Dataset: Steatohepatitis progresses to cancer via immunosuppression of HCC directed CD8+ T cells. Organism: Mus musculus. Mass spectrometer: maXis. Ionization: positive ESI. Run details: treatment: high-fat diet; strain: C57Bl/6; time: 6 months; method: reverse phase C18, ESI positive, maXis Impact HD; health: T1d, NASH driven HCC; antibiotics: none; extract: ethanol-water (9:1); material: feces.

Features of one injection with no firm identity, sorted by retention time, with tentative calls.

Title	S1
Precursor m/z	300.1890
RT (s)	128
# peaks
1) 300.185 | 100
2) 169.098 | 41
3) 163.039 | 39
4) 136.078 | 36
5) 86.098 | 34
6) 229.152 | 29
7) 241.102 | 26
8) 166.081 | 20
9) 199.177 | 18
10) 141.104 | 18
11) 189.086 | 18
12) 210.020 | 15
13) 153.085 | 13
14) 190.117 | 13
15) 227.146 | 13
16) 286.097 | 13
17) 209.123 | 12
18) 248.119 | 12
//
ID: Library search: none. No confident formula. By mass alone: 141.104 C7H13N2O+.

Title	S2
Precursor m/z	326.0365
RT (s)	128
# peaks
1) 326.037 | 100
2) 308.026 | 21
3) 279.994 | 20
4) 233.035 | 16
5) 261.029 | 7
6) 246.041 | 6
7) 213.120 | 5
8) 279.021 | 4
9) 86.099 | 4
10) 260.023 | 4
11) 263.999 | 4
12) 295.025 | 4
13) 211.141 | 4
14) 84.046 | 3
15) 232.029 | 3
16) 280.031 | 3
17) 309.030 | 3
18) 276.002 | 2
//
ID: Assigned ions: 308.026 C11H10N5O2S2+, 279.994 C9H6N5O2S2+, 263.999 C9H6N5OS2+, 260.023 C10H6N5O2S+, 232.029 C9H6N5OS+, 84.046 C4H6NO+. Likely Urothion, CSc1c(C(O)CO)sc2nc3nc(N)[nH]c(=O)c3nc12 (C11H11N5O3S2, [M+H]+).
Possible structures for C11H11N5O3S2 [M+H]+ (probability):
  Urothion, CSc1c(C(O)CO)sc2nc3nc(N)[nH]c(=O)c3nc12, p=73%
  something else, p=27%

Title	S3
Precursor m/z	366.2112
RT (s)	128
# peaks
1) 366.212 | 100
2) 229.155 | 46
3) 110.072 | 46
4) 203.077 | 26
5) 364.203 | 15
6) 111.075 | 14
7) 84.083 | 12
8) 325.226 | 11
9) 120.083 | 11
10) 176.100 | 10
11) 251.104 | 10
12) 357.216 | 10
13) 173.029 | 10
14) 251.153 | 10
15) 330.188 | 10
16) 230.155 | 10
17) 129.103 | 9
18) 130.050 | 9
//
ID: Tentative composition C17H28N5O4+. A better scan would help confirm this.
Possible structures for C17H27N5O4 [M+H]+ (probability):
  CCC(C)C(NC(=O)C1CCCN1C(=O)C(N)Cc1cnc[nH]1)C(=O)O, p=13%
  CC(C)CC(NC(=O)C1CCCN1C(=O)C(N)Cc1cnc[nH]1)C(=O)O, p=9%
  something else, p=78%

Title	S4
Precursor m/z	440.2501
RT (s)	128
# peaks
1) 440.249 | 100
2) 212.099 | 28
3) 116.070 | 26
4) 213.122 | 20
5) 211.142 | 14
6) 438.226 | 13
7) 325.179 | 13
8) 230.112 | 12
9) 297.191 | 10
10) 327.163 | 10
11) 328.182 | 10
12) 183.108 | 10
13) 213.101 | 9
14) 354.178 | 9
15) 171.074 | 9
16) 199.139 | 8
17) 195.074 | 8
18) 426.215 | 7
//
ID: Likely formula C20H33N5O6 ([M+H]+, ion C20H34N5O6+). A better scan would help confirm this.

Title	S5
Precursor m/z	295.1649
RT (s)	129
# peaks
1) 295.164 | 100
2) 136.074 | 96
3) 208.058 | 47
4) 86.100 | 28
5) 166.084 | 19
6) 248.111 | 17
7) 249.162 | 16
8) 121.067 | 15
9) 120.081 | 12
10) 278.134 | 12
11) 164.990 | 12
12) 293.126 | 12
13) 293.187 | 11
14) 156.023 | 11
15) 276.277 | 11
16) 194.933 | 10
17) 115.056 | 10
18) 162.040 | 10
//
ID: Fragment formulas: 249.162 C14H21N2O2+, 120.081 C8H10N+. [M+H]+ of C15H22N2O4; a weak lead is H-Leu-Tyr-OH, CC(C)CC(N)C(=O)NC(Cc1ccc(O)cc1)C(=O)O or something close to it.

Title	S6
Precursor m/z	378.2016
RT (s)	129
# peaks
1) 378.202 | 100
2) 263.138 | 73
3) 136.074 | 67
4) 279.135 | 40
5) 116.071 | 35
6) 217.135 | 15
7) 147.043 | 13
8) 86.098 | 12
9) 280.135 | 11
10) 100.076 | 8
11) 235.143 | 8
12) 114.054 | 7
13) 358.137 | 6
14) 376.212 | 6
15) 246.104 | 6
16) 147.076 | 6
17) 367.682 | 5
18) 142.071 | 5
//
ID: [M+H]+ of C19H27N3O5; a weak lead is Val-Tyr-Pro, CC(C)C(N)C(=O)NC(Cc1ccc(O)cc1)C(=O)N1CCCC1C(=O)O or something close to it. Class: Carboxylic acids and derivatives.
Possible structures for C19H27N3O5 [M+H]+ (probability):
  Val-Tyr-Pro, CC(C)C(N)C(=O)NC(Cc1ccc(O)cc1)C(=O)N1CCCC1C(=O)O, p=13%
  NCCCCC(=O)NC(Cc1ccc(O)cc1)C(=O)N1CCCC1C(=O)O (in silico), p=11%
  Tyr-Val-Pro, CC(C)C(NC(=O)C(N)Cc1ccc(O)cc1)C(=O)N1CCCC1C(=O)O, p=7%
  something else, p=69%

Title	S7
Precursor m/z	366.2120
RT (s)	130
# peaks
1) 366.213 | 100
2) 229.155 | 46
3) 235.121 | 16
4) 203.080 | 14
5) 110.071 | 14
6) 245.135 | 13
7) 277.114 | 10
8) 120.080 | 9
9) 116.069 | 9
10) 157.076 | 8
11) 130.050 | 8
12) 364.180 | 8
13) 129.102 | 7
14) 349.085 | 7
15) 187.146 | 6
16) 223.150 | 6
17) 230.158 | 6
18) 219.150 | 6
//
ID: Main product ions: 229.155 C11H21N2O3+, 120.080 C8H10N+, 110.071 C5H8N3+. Tentative composition C17H28N5O4+.
Possible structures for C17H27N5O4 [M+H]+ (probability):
  CC(C)CC(NC(=O)C1CCCN1C(=O)C(N)Cc1cnc[nH]1)C(=O)O, p=22%
  CCC(C)C(NC(=O)C1CCCN1C(=O)C(N)Cc1cnc[nH]1)C(=O)O, p=7%
  COC(=O)C(NC(=O)C1CCCN1C(=O)C(N)Cc1cnc[nH]1)C(C)C (in silico), p=3%
  something else, p=68%

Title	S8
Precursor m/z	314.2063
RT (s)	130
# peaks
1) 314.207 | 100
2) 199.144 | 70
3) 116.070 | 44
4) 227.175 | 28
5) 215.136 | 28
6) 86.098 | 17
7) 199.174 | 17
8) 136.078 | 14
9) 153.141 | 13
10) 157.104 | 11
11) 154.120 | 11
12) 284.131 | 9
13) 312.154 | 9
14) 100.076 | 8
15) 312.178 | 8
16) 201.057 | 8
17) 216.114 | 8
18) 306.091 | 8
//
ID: Likely formula C15H27N3O4 ([M+H]+, ion C15H28N3O4+). A better scan would help confirm this.
Possible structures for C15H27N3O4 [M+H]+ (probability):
  Val-Val-Pro, CC(C)C(N)C(=O)NC(C(=O)N1CCCC1C(=O)O)C(C)C, p=10%
  something else, p=90%

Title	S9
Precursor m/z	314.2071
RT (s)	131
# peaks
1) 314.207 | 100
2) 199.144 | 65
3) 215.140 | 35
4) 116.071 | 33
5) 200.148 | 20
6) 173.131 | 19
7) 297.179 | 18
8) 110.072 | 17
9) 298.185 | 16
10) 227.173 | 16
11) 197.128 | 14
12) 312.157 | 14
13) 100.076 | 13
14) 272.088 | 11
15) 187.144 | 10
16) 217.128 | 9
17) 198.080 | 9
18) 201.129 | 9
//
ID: Fragments: 215.140 C10H19N2O3+, 199.144 C10H19N2O2+. Tentative composition C15H28N3O4+.

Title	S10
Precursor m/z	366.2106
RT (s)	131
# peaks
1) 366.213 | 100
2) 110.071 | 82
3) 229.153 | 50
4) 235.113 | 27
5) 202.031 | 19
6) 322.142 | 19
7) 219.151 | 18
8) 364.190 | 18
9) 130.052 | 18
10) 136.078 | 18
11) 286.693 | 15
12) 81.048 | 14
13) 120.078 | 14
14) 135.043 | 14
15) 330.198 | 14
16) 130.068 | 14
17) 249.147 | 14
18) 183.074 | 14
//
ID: Tentative composition C17H28N5O4+. A better scan would help confirm this.
Possible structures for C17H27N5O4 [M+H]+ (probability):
  CCC(C)C(NC(=O)C1CCCN1C(=O)C(N)Cc1cnc[nH]1)C(=O)O, p=13%
  CC(C)CC(NC(=O)C1CCCN1C(=O)C(N)Cc1cnc[nH]1)C(=O)O, p=9%
  something else, p=78%

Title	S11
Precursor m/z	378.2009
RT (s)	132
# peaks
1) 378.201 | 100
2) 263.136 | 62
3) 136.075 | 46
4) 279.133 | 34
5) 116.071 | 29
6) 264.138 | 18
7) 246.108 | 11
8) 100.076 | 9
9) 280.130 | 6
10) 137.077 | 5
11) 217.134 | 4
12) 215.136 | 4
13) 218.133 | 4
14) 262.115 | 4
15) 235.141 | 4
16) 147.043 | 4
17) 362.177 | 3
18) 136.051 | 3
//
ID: Assigned ions: 279.133 C14H19N2O4+, 263.136 C14H19N2O3+, 136.075 C8H10NO+. [M+H]+ of C19H27N3O5; a weak lead is Val-Tyr-Pro, CC(C)C(N)C(=O)NC(Cc1ccc(O)cc1)C(=O)N1CCCC1C(=O)O or something close to it.
Possible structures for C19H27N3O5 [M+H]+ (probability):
  Val-Tyr-Pro, CC(C)C(N)C(=O)NC(Cc1ccc(O)cc1)C(=O)N1CCCC1C(=O)O, p=13%
  NCCCCC(=O)NC(Cc1ccc(O)cc1)C(=O)N1CCCC1C(=O)O (in silico), p=11%
  Tyr-Val-Pro, CC(C)C(NC(=O)C(N)Cc1ccc(O)cc1)C(=O)N1CCCC1C(=O)O, p=7%
  something else, p=69%

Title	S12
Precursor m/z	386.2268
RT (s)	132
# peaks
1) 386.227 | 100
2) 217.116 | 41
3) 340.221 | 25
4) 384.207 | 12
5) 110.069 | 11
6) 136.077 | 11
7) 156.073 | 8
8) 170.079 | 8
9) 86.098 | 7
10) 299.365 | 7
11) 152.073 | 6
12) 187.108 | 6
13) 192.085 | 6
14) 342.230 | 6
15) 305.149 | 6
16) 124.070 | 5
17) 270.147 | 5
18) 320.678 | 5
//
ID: Tentative composition C18H32N3O6+. A better scan would help confirm this.

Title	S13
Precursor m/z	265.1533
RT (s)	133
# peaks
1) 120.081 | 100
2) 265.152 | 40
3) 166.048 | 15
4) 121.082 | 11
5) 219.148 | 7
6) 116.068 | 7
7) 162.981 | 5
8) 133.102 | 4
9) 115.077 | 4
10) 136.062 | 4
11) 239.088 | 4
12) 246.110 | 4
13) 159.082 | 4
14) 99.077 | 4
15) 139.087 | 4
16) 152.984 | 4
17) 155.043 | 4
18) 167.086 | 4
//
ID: Peaks explained: 219.148 C13H19N2O+, 120.081 C8H10N+. Likely formula C14H20N2O3 ([M+H]+, ion C14H21N2O3+).
Possible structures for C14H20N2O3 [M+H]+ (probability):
  Phenylalanylvaline, CC(C)C(NC(=O)C(N)Cc1ccccc1)C(=O)O, p=34%
  something else, p=66%

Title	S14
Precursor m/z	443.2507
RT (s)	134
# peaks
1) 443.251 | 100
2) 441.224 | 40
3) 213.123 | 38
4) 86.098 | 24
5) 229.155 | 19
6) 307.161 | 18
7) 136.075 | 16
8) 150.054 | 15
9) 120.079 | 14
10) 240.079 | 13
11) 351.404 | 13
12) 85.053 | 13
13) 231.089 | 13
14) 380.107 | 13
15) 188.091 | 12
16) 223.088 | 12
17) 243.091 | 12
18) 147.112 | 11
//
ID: Tentative composition C20H35N4O7+. A better scan would help confirm this.

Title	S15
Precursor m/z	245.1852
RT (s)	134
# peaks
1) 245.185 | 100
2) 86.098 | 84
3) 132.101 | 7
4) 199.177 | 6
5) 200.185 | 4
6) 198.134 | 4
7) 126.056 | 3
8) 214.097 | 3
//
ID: Fragments: 132.101 C6H14NO2+, 126.056 C6H8NO2+. Ion formula C12H25N2O3+; adduct and structure open.

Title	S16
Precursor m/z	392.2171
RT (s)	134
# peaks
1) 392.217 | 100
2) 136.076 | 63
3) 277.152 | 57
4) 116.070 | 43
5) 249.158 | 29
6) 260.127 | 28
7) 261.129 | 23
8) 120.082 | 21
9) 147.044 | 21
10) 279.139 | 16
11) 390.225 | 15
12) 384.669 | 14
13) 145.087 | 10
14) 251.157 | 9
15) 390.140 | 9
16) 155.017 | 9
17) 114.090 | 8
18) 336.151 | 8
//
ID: Tentative composition C20H30N3O5+. A better scan would help confirm this.
Possible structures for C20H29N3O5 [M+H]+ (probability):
  Leu-Tyr-Pro, CC(C)CC(N)C(=O)NC(Cc1ccc(O)cc1)C(=O)N1CCCC1C(=O)O, p=14%
  Tyr-Leu-Pro, CC(C)CC(NC(=O)C(N)Cc1ccc(O)cc1)C(=O)N1CCCC1C(=O)O, p=11%
  Ile-Tyr-Pro, CCC(C)C(N)C(=O)NC(Cc1ccc(O)cc1)C(=O)N1CCCC1C(=O)O, p=9%
  Tyr-Ile-Pro, CCC(C)C(NC(=O)C(N)Cc1ccc(O)cc1)C(=O)N1CCCC1C(=O)O, p=9%
  something else, p=57%

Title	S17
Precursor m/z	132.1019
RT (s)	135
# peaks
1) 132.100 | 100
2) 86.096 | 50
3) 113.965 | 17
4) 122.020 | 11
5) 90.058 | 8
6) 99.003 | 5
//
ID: Likely formula C6H13NO2 ([M+H]+, ion C6H14NO2+).
Possible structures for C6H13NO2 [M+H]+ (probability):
  Isoleucine, CCC(C)C(N)C(=O)O, p=13%
  Leucine, CC(C)CC(N)C(=O)O, p=5%
  something else, p=82%

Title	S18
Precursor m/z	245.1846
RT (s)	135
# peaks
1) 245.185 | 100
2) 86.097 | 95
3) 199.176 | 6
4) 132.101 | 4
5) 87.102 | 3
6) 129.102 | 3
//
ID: Likely formula C12H24N2O3 ([M+H]+, ion C12H25N2O3+). A better scan would help confirm this.
Possible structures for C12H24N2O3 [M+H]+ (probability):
  Leucylleucine, CC(C)CC(N)C(=O)NC(CC(C)C)C(=O)O, p=18%
  H-Leu-Ile-OH, CCC(C)C(NC(=O)C(N)CC(C)C)C(=O)O, p=10%
  H-Ile-Leu-OH, CCC(C)C(N)C(=O)NC(CC(C)C)C(=O)O, p=6%
  2-(2-aminohexanoylamino)-4-methylpentanoic acid, CCCCC(N)C(=O)NC(CC(C)C)C(=O)O, p=3%
  something else, p=63%

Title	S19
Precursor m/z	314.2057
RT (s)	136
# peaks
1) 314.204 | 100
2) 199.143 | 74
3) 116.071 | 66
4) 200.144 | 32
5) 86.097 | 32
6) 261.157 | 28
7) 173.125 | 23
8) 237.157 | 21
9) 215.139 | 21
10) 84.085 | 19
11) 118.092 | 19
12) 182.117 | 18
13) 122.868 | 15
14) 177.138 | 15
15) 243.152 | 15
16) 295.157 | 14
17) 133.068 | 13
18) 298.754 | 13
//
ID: Tentative composition C15H28N3O4+. A better scan would help confirm this.

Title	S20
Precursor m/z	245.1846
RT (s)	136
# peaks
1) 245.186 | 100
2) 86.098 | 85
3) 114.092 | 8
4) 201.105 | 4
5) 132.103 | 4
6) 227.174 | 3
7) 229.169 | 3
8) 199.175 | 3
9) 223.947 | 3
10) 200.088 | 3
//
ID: Likely formula C12H24N2O3 ([M+H]+, ion C12H25N2O3+). Class: Carboxylic acids and derivatives. A better scan would help confirm this.
Possible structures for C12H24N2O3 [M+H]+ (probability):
  Leucylleucine, CC(C)CC(N)C(=O)NC(CC(C)C)C(=O)O, p=23%
  H-Leu-Ile-OH, CCC(C)C(NC(=O)C(N)CC(C)C)C(=O)O, p=8%
  H-Ile-Leu-OH, CCC(C)C(N)C(=O)NC(CC(C)C)C(=O)O, p=3%
  something else, p=66%

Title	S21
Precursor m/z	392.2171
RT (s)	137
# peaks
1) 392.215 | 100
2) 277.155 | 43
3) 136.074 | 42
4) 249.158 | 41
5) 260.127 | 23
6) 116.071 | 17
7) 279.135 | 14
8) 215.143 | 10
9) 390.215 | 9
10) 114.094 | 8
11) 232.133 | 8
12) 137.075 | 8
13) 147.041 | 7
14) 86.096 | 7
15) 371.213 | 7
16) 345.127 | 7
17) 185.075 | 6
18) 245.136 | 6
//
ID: Tentative composition C20H30N3O5+. A better scan would help confirm this.
Possible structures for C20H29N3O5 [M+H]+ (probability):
  Leu-Tyr-Pro, CC(C)CC(N)C(=O)NC(Cc1ccc(O)cc1)C(=O)N1CCCC1C(=O)O, p=14%
  Tyr-Leu-Pro, CC(C)CC(NC(=O)C(N)Cc1ccc(O)cc1)C(=O)N1CCCC1C(=O)O, p=11%
  Ile-Tyr-Pro, CCC(C)C(N)C(=O)NC(Cc1ccc(O)cc1)C(=O)N1CCCC1C(=O)O, p=9%
  Tyr-Ile-Pro, CCC(C)C(NC(=O)C(N)Cc1ccc(O)cc1)C(=O)N1CCCC1C(=O)O, p=9%
  something else, p=57%

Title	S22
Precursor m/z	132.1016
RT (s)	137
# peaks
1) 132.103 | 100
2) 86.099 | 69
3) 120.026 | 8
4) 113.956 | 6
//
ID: Ion formula C6H14NO2+; adduct and structure open.

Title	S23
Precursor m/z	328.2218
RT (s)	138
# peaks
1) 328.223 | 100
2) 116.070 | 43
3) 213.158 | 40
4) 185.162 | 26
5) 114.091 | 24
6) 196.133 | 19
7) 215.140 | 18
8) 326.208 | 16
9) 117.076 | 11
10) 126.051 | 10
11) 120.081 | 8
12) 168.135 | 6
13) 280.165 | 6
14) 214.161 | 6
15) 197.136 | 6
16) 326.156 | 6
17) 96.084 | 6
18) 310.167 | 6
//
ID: Likely formula C16H29N3O4 ([M+H]+, ion C16H30N3O4+). A better scan would help confirm this.
Possible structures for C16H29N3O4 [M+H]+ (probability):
  Ile-Val-Pro, CCC(C)C(N)C(=O)NC(C(=O)N1CCCC1C(=O)O)C(C)C, p=6%
  Leu-Val-Pro, CC(C)CC(N)C(=O)NC(C(=O)N1CCCC1C(=O)O)C(C)C, p=5%
  Val-Leu-Pro, CC(C)CC(NC(=O)C(N)C(C)C)C(=O)N1CCCC1C(=O)O, p=3%
  something else, p=86%

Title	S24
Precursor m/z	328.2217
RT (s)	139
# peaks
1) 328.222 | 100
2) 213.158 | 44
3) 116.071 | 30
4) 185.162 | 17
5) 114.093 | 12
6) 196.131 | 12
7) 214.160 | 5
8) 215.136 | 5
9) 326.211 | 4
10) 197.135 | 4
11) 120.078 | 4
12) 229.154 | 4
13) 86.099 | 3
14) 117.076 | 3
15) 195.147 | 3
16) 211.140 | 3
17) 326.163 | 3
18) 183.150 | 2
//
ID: Peaks explained: 229.154 C11H21N2O3+, 213.158 C11H21N2O2+, 196.131 C6H18N3O4+, 183.150 C10H19N2O+, 116.071 C5H10NO2+, 114.093 C6H12NO+. [M+H]+ of C16H29N3O4; a weak lead is Ile-Val-Pro, CCC(C)C(N)C(=O)NC(C(=O)N1CCCC1C(=O)O)C(C)C or something close to it.
Possible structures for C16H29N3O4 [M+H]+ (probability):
  Leu-Val-Pro, CC(C)CC(N)C(=O)NC(C(=O)N1CCCC1C(=O)O)C(C)C, p=6%
  Ile-Val-Pro, CCC(C)C(N)C(=O)NC(C(=O)N1CCCC1C(=O)O)C(C)C, p=6%
  something else, p=88%

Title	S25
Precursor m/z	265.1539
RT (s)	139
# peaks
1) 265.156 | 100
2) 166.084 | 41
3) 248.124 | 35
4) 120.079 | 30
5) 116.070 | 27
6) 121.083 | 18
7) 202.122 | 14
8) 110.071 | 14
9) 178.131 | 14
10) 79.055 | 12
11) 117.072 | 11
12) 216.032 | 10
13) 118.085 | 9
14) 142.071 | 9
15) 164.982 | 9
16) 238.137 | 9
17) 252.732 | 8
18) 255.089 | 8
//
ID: Tentative composition C14H21N2O3+. A better scan would help confirm this.
